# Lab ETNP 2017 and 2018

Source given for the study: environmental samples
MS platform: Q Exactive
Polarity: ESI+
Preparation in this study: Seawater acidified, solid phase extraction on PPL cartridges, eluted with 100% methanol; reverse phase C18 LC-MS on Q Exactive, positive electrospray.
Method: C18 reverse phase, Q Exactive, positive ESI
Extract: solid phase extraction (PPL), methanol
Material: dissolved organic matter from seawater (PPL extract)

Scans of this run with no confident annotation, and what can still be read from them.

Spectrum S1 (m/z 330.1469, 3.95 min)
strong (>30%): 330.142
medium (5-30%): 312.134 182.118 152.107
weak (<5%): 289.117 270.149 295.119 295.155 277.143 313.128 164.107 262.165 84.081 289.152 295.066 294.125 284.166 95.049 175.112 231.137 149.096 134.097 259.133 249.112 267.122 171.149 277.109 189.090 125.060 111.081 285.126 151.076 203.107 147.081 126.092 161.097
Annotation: Small ions: 164.107 C10H14NO+, 152.107 C9H14NO+, 84.081 C5H10N+. Formula: undetermined. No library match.

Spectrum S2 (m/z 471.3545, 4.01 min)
strong (>30%): 471.354 [precursor]
medium (5-30%): 100.112 [C6H14N+] 210.149 [C12H20NO2+] 81.070 [C6H9+] 209.165 [C12H21N2O+] 107.086 [C8H11+] 161.096 [C11H13O+] 453.341 93.070 [C7H9+] 179.107 [C11H15O2+] 91.054 [C7H7+] 135.080 [C9H11O+] 105.070 [C8H9+] 159.116 [C12H15+] 133.101 [C10H13+] 131.085 [C10H11+] 117.070 [C9H9+]
weak (<5%): 79.054 [C6H7+] 119.085 [C9H11+] 227.175 [C12H23N2O2+] 83.049 [C5H7O+] 81.033 [C5H5O+] 145.101 [C11H13+] 228.159 [C12H22NO3+] 177.127 [C12H17O+] 123.081 [C8H11O+] 109.101 [C8H13+] 337.213 109.065 [C7H9O+] 143.085 [C11H11+] 182.154 [C11H20NO+] 177.091 [C11H13O2+] 147.117 [C11H15+] 245.185 129.070 [C10H9+] 95.049 [C6H7O+]
Annotation: Ion formula probably C24H47N4O5+.

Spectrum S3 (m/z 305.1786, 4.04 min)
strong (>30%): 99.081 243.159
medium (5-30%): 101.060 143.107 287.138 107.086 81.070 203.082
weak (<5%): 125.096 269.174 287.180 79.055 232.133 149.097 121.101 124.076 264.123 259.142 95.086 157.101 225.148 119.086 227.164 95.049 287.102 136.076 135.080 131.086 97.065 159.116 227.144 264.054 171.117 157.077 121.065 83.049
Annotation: Small ions: 143.107 C8H15O2+, 107.086 C8H11+, 101.060 C5H9O2+, 99.081 C6H11O+, 81.070 C6H9+. Ranked ion formulas (unconfirmed): C15H29O4S+, score 0.38. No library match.

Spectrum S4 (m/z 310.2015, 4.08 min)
strong (>30%): 310.202 [precursor]
medium (5-30%): 293.150 292.191 [C17H26NO3+ (loss of H2O)] 206.191 [C14H24N+]
weak (<5%): 294.134 250.128 248.201 [C16H26NO+ (loss of CH2O3)] 292.156 124.076 [C7H10NO+] 248.129 [C14H18NO3+ (loss of C3H10O)] 264.197 265.154 266.212 [C16H28NO2+ (loss of CO2)] 228.123 [C11H18NO4+ (loss of C6H10)] 220.134 [C13H18NO2+ (loss of C4H10O2)] 166.123 [C10H16NO+] 192.139 [C12H18NO+] 138.091 [C8H12NO+] 266.139 [C14H20NO4+ (loss of C3H8)] 229.123 [C15H17O2+ (loss of C2H11NO2)] 275.131 274.149 151.076 [C9H11O2+] 187.113 204.176 [C14H22N+] 178.160 [C12H20N+] 81.070 [C6H9+] 152.144 [C10H18N+] 109.065 [C7H9O+] 274.180 [C17H24NO2+ (loss of 2 H2O)] 159.117 [C12H15+] 124.112 [C8H14N+] 223.082 149.096 [C10H13O+] 264.124 152.107 [C9H14NO+]
Annotation: Ion formula probably C17H28NO4+.

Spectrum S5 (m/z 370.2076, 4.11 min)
strong (>30%): 143.070 [C7H11O3+] 111.044 [C6H7O2+] 99.044 [C5H7O2+] 75.044 [C3H7O2+] 175.097 [C8H15O4+]
medium (5-30%): 115.075 [C6H11O2+] 335.150 101.060 [C5H9O2+] 353.160 289.142 317.139 335.109 83.049 [C5H7O+] 97.028 [C5H5O2+] 303.145 [C14H23O7+ (loss of CH9NO2)] 85.065 [C5H9O+] 271.134
weak (<5%): 229.122 129.055 299.127 317.174 93.070 352.210 243.139 299.161 307.154 109.065 334.202 352.249 95.049 353.121 107.086 335.185 187.112 275.128 325.178
Annotation: Ion formula probably C15H32NO9+.

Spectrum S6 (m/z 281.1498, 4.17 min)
strong (>30%): 281.148 [precursor] 263.140 110.060 [C6H8NO+]
medium (5-30%): 154.086 [C8H12NO2+] 236.128 [C13H18NO3+ (loss of CH3NO)] 264.123 [C14H18NO4+ (loss of NH3)] 152.107 [C9H14NO+] 121.029 [C7H5O2+] 245.115 203.107 [C13H15O2+ (loss of CH6N2O2)] 124.076 [C7H10NO+] 217.121 159.080 [C11H11O+] 218.118 [C13H16NO2+ (loss of CH5NO2)] 161.096 [C11H13O+] 126.091 [C7H12NO+] 123.081 [C8H11O+] 246.113 [C14H16NO3+ (loss of H2O + NH3)] 147.081 [C10H11O+] 107.085 [C8H11+] 93.070 [C7H9+] 157.102 [C12H13+] 175.112 [C12H15O+]
weak (<5%): 119.086 [C9H11+] 109.065 [C7H9O+] 121.065 [C8H9O+] 133.101 [C10H13+] 97.065 [C6H9O+] 138.091 [C8H12NO+] 177.091 [C11H13O2+] 145.102 [C11H13+] 83.049 [C5H7O+] 171.117 [C13H15+] 147.117 [C11H15+] 220.134 [C13H18NO2+ (loss of CH3NO2)] 149.096 [C10H13O+]
Annotation: Composition C14H21N2O4+; not identified further.

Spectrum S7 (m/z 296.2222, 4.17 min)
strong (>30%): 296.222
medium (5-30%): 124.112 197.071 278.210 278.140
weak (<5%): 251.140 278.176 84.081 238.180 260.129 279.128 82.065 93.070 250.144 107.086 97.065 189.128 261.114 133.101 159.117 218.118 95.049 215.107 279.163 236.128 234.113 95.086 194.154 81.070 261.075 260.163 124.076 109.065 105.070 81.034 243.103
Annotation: Ion formula probably C17H30NO3+.

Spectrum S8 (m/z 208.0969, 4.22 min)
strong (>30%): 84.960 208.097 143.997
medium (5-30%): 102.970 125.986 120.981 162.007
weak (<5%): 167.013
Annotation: Likely calcium adduct ion: CaC5H18N3O3+.

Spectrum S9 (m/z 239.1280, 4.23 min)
strong (>30%): 239.127 [precursor] 221.116 179.107 [C11H15O2+ (loss of C2H4O2)] 161.096 [C11H13O+ (loss of C2H6O3)] 194.117 203.107 [C13H15O2+ (loss of 2 H2O)] 175.112 [C12H15O+ (loss of CH2O2 + H2O)] 137.060 [C8H9O2+]
medium (5-30%): 133.101 [C10H13+] 107.086 [C8H11+] 109.065 [C7H9O+] 163.075 [C10H11O2+ (loss of C3H8O2)] 105.070 [C8H9+] 119.086 [C9H11+] 157.101 [C12H13+ (loss of CH6O4)] 137.096 [C9H13O+] 135.081 [C9H11O+] 222.113 95.049 [C6H7O+] 181.086 [C10H13O3+ (loss of C3H6O)] 193.121 97.065 [C6H9O+] 151.112 [C10H15O+ (loss of C3H4O3)] 123.080 [C8H11O+] 95.086 [C7H11+] 111.081 [C7H11O+] 153.091 [C9H13O2+ (loss of C4H6O2)] 165.091 [C10H13O2+ (loss of C3H6O2)] 93.070 [C7H9+] 109.101 [C8H13+] 139.075 [C8H11O2+] 151.075 [C9H11O2+ (loss of C4H8O2)] 147.117 [C11H15+ (loss of C2H4O4)] 121.065 [C8H9O+] 147.081 [C10H11O+ (loss of C3H8O3)] 83.049 [C5H7O+]
Annotation: Composition C13H19O4+; not identified further.

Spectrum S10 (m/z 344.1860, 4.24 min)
strong (>30%): 344.186 [precursor] 148.112 [C10H14N+]
weak (<5%): 243.102 309.134 326.177
Annotation: Ion formula probably C20H26NO4+.

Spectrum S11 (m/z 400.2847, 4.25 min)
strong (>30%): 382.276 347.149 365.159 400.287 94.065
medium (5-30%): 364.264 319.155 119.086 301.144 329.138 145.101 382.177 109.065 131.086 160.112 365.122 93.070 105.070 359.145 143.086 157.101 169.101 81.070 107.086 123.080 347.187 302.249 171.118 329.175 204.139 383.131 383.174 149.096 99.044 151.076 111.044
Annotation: Ion formula probably C25H38NO3+.

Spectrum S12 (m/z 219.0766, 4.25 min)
strong (>30%): 219.077 [precursor] 147.055 [C8H7N2O+ (loss of C3H4O2)]
medium (5-30%): 110.060 [C6H8NO+]
weak (<5%): 174.092 201.066 [C11H9N2O2+ (loss of H2O)] 159.117 173.096 176.108 201.102 191.118 145.102 107.086 160.076 105.070 173.133 131.085
Annotation: Likely formula C11H10N2O3 ([M+H]+, ion C11H11N2O3+).

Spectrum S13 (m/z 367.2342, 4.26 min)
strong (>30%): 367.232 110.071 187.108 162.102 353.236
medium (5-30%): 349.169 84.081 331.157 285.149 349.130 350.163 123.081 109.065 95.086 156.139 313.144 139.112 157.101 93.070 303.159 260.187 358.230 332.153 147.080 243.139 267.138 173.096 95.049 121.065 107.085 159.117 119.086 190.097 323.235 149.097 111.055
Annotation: Small ions: 162.102 C9H12N3+, 159.117 C12H15+, 157.101 C12H13+, 156.139 C9H18NO+, 139.112 C9H15O+, 123.081 C8H11O+, 121.065 C8H9O+, 119.086 C9H11+, 111.055 C5H7N2O+, 110.071 C5H8N3+, 109.065 C7H9O+, 107.085 C8H11+, 95.086 C7H11+, 95.049 C6H7O+, 93.070 C7H9+, 84.081 C5H10N+. Often a marker: 110.071 (histidine immonium), 84.081 (lysine or pipecolate immonium); isomers are possible. Ranked ion formulas (unconfirmed): C18H31N4O4+, score 0.14. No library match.

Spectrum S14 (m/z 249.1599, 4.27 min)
strong (>30%): 249.161 [precursor]
medium (5-30%): 231.151 217.134 [C13H17N2O+ (loss of CH4O)]
weak (<5%): 207.114 [C11H15N2O2+ (loss of C3H6)] 203.155 [C13H19N2+ (loss of CH2O2)] 161.096 [C11H13O+ (loss of C3H8N2O)] 145.101 [C11H13+] 231.116 232.097 171.117 [C13H15+ (loss of CH6N2O2)] 191.107 [C12H15O2+ (loss of C2H6N2)] 119.086 [C9H11+] 204.103 [C12H14NO2+ (loss of C2H7N)] 107.086 [C8H11+] 148.120 84.960 105.070 [C8H9+] 95.049 [C6H7O+] 133.101 [C10H13+] 81.070 [C6H9+] 131.086 [C10H11+] 109.065 [C7H9O+] 162.092 [C10H12NO+ (loss of C4H9NO)] 173.096 [C12H13O+ (loss of C2H8N2O)] 135.080 [C9H11O+] 176.107 [C11H14NO+ (loss of C3H7NO)] 190.087 [C11H12NO2+ (loss of C3H9N)] 159.117 [C12H15+ (loss of C2H6N2O2)] 83.049 [C5H7O+] 188.107 [C12H14NO+ (loss of C2H7NO)] 143.997 189.127 [C13H17O+ (loss of CH4N2O)] 149.097 [C10H13O+] 123.081 [C8H11O+] 186.091 [C12H12NO+ (loss of C2H9NO)] 93.070 [C7H9+]
Annotation: Ion formula probably C14H21N2O2+.

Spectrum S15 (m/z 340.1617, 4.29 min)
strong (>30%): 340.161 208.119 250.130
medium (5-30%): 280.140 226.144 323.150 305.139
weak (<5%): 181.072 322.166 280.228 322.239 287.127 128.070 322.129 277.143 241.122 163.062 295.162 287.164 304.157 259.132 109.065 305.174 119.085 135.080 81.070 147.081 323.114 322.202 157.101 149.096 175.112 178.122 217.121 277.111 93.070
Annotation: Neutral losses: C2H4O2 to 280.140, C5H8O4 to 208.119. Small ions: 128.070 C6H10NO2+. Formula: undetermined. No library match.

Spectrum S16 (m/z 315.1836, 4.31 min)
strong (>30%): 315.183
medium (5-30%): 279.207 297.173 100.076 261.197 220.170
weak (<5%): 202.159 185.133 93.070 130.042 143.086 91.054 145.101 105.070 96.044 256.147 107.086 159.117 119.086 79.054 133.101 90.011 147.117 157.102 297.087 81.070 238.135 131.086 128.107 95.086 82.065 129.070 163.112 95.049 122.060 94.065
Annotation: Neutral losses: H2O to 297.173, HCl to 279.207. Small ions: 163.112 C11H15O+, 159.117 C12H15+, 157.102 C12H13+, 147.117 C11H15+, 145.101 C11H13+, 143.086 C11H11+, 133.101 C10H13+, 131.086 C10H11+, 129.070 C10H9+, 128.107 C7H14NO+, 122.060 C7H8NO+, 119.086 C9H11+, 107.086 C8H11+, 105.070 C8H9+, 100.076 C5H10NO+, 96.044 C5H6NO+, 95.086 C7H11+, 95.049 C6H7O+, 94.065 C6H8N+, 93.070 C7H9+, 91.054 C7H7+, 82.065 C5H8N+, 81.070 C6H9+, 79.054 C6H7+. Often a marker: 91.054 (benzyl or tropylium); isomers are possible. Ranked ion formulas (unconfirmed): C16H28ClN2O2+, score 0.20. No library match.
